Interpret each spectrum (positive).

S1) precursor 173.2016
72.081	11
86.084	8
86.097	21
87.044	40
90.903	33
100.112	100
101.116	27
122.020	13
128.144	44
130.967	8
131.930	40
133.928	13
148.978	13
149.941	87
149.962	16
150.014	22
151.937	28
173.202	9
C10H25N2+; most likely C10H24N2 as [M+H]+. No structure assigned. Some main peaks are unassigned, so the spectrum may be mixed. Retention time: 4 s.

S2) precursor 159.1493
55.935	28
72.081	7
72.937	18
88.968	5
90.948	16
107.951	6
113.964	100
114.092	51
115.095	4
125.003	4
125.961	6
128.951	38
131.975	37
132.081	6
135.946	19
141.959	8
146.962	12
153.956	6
Reads as inorganic or metal-containing ion. Retention time: 61 s.

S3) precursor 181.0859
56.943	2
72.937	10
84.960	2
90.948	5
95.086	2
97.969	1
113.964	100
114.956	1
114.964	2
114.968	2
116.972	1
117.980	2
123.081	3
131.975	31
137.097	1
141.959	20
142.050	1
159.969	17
Best ion formula, uncertain: C10H13O3+. Some main peaks are unassigned, so the spectrum may be mixed. Retention time: 94 s.

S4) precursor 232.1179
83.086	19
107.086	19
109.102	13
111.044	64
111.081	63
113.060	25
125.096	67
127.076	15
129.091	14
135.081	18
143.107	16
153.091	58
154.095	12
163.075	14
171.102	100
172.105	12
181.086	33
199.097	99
Best ion formula, uncertain: C10H18NO5+. Retention time: 133 s.

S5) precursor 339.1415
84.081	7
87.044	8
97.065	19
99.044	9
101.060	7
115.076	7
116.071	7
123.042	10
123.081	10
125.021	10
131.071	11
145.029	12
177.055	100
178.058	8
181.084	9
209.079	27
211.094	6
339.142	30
Best ion formula, uncertain: C15H24NaO7+. This scan alone may not settle the call. Retention time: 170 s.

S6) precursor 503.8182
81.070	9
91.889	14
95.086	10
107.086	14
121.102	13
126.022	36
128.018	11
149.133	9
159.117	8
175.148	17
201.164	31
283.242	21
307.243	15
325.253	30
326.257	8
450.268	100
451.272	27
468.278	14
By mass alone: 159.117 C12H15+, 149.133 C11H17+, 121.102 C9H13+, 107.086 C8H11+, 95.086 C7H11+, 81.070 C6H9+. Retention time: 214 s.

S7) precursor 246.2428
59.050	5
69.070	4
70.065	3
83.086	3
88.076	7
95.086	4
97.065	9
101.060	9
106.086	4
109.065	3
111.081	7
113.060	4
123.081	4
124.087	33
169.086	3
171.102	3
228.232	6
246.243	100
Best ion formula, uncertain: C14H32NO2+. Retention time: 226 s.
Candidates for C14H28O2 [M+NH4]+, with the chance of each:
  Myristic acid, CCCCCCCCCCCCCC(=O)O 0.26
  none of these 0.74

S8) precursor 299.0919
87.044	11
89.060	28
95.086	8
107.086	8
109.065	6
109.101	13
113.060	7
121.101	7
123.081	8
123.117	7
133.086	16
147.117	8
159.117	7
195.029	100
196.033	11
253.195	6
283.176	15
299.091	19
C17H15O5+; most likely C17H14O5 as [M+H]+. No structure assigned. This scan alone may not settle the call. Retention time: 268 s.

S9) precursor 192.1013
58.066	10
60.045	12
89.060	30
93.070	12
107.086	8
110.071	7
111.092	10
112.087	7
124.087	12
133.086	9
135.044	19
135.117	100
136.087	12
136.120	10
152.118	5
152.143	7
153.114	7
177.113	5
By mass alone: 133.086 C6H13O3+, 124.087 C6H10N3+, 111.092 C6H11N2+, 107.086 C8H11+, 93.070 C7H9+, 89.060 C4H9O2+, 60.045 C2H6NO+, 58.066 C3H8N+. Commonly read as 89.060 (polyethylene glycol unit), though other structures fit. Retention time: 429 s.

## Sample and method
Species: Mus musculus
Mass spectrometer: Q Exactive
Study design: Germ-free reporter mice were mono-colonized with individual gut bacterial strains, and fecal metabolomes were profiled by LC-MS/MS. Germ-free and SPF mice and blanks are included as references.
Treatment: mono-colonized with Prevotella buccae
Material: feces
Study: Mono-Colonized GF Reporter Mice
